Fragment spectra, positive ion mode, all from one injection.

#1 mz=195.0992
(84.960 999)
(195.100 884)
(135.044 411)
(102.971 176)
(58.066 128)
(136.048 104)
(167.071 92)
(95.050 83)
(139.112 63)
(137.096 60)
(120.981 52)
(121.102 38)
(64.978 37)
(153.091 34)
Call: Best ion formula, uncertain: C9H16NaO3+. This spectrum alone may not be enough to confirm it.

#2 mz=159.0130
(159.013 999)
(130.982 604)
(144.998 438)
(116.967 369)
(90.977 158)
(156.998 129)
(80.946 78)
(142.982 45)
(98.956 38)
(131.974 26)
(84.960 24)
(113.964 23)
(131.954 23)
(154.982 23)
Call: Likely inorganic or metal-containing ion. Confidence 0.80.

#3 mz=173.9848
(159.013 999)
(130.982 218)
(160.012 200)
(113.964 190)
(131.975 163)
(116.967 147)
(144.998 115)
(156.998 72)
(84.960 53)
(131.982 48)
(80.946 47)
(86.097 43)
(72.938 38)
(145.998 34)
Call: Likely inorganic or metal-containing ion. Confidence 0.80.

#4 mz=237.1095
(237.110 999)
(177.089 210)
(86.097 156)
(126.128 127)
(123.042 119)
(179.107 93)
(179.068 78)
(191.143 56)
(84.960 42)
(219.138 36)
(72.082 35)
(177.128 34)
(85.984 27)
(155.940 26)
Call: Neutral losses: C2H4O2 to 177.089. Fragments with one fitting formula: 72.082 C4H10N+. No formula scored well. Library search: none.

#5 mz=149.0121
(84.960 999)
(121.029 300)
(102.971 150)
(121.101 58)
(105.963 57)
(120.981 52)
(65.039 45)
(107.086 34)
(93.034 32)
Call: Neutral losses: C2H6O to 102.971. No formula scored well. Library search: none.

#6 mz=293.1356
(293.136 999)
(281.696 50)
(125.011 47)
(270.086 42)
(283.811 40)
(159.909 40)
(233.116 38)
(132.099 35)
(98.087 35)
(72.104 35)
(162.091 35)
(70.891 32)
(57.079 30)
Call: Best ion formula, uncertain: C14H22NaO5+. This scan alone may not settle the call.

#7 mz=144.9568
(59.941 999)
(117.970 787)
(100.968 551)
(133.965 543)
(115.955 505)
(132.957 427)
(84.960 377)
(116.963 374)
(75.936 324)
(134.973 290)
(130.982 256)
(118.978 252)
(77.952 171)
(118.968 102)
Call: Likely inorganic or metal-containing ion. Confidence 0.80.

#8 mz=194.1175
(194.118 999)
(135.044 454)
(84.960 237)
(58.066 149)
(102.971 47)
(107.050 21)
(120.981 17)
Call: Tentatively (4-carboxyphenyl)methyl-trimethylazanium, C[N+](C)(C)Cc1ccc(C(=O)O)cc1 (C11H16NO2, [M]+). Confidence 0.53.
Possible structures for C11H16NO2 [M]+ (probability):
  (4-carboxyphenyl)methyl-trimethylazanium, C[N+](C)(C)Cc1ccc(C(=O)O)cc1, p=53%
  (3-carboxyphenyl)methyl-trimethylazanium, C[N+](C)(C)Cc1cccc(C(=O)O)c1, p=5%
  something else, p=42%
Peaks:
  194.118 precursor
  135.044 C8H7O2+ (loss of C3H9N)
  107.050 C7H7O+ (loss of C4H9NO)
  58.066 C3H8N+

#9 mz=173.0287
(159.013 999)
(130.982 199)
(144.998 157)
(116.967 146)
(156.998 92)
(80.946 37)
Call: Probably not a sample metabolite as such: magnesium adduct ion, MgC4H6N4ONa+. Confidence 0.83.

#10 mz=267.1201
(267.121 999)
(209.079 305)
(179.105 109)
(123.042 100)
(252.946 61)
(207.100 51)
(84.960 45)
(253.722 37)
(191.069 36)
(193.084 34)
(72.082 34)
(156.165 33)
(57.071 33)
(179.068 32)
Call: Best ion formula, uncertain: C12H20NaO5+. Confidence 0.83.
Peaks:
  267.121 precursor
  209.079 C9H14NaO4+ (loss of C3H6O)
  207.100 C10H16NaO3+ (loss of C2H4O2)
  193.084 C9H14NaO3+ (loss of C3H6O2)
  191.069 C9H12NaO3+ (loss of C3H8O2)
  179.105 C9H16NaO2+ (loss of C3H4O3)
  179.068 C8H12NaO3+ (loss of C4H8O2)
  123.042 C5H8NaO2+
  57.071 C4H9+

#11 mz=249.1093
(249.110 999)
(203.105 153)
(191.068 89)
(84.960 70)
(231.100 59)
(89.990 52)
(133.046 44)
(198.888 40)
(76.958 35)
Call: Best ion formula, uncertain: C12H18NaO4+. This spectrum alone may not be enough to confirm it. Confidence 0.68.
Peaks:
  249.110 precursor
  231.100 C12H16NaO3+ (loss of H2O)
  203.105 C11H16NaO2+ (loss of CH2O2)
  191.068 C9H12NaO3+ (loss of C3H6O)

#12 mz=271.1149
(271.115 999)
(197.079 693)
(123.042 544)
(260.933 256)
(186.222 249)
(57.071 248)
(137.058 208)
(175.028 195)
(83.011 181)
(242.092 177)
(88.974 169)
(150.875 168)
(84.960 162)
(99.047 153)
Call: Fragments with one fitting formula: 57.071 C4H9+. No formula scored well. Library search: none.

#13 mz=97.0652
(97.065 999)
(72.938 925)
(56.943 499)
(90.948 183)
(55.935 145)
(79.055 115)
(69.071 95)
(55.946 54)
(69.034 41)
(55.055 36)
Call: Best ion formula, uncertain: C6H9O+. This spectrum alone may not be enough to confirm it. Much of the strong signal is not assigned to this ion.

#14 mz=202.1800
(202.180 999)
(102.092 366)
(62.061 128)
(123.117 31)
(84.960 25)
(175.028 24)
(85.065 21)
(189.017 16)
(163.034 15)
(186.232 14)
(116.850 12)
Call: [M+H]+ of C11H23NO2, probably 4-Hydroxy-1-(2-hydroxyethyl)-2,2,6,6-tetramethylpiperidine, CC1(C)CC(O)CC(C)(C)N1CCO. Class: Piperidines. Confidence 0.77.
Possible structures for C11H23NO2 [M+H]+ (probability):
  4-Hydroxy-1-(2-hydroxyethyl)-2,2,6,6-tetramethylpiperidine, CC1(C)CC(O)CC(C)(C)N1CCO, p=77%
  1-(2-hydroxyethyl)-2,2,5,6-tetramethylpiperidin-4-ol, CC1C(O)CC(C)(C)N(CCO)C1C, p=4%
  1-(2-hydroxyethyl)-2,2,5,5-tetramethylpiperidin-4-ol, CC1(C)CN(CCO)C(C)(C)CC1O, p=4%
  something else, p=15%
Peaks:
  202.180 precursor
  123.117 C9H15+ (loss of C2H9NO2)
  102.092 C5H12NO+
  85.065 C5H9O+
  62.061 C2H8NO+

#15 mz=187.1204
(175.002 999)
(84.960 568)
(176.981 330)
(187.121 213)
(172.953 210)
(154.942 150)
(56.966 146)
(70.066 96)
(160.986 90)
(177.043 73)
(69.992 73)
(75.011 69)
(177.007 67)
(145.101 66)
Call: Fragments with one fitting formula: 70.066 C4H8N+. No formula scored well. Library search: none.

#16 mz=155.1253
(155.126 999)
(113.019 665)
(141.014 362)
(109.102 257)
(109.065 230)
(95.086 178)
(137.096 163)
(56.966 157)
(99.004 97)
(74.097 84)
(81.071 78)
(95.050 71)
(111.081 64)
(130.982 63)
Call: No formula scored well. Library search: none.

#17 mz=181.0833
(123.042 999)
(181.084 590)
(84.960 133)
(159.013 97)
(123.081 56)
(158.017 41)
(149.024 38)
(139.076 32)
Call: Best ion formula, uncertain: C8H14NaO3+. Confidence 0.87.
Possible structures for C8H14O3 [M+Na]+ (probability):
  1-hydroxypropyl 2-methylbut-2-enoate, CC=C(C)C(=O)OC(O)CC, p=27%
  4-hydroxy-4-methylheptane-2,6-dione, CC(=O)CC(C)(O)CC(C)=O, p=9%
  1-hydroxypropyl 3-methylbut-2-enoate, CCC(O)OC(=O)C=C(C)C, p=7%
  6-hydroxy-6-methylheptane-2,4-dione, CC(=O)CC(=O)CC(C)(C)O, p=6%
  something else, p=51%
Peaks:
  181.084 precursor
  123.081 C8H11O+ (loss of H3NaO2)
  123.042 C5H8NaO2+ (loss of C3H6O)

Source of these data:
MS platform: Q Exactive
Preparation in this study: Chemical standards in a 96-well plate analysed by LC-MS/MS on a Q Exactive, positive mode.
Run type: standard
Method: positive mode, Q Exactive
Material: chemical standard
Project: MSMS-Chooser - GNPS00004
Keywords: GNPS, MSMS-Chooser, Chemical Standards
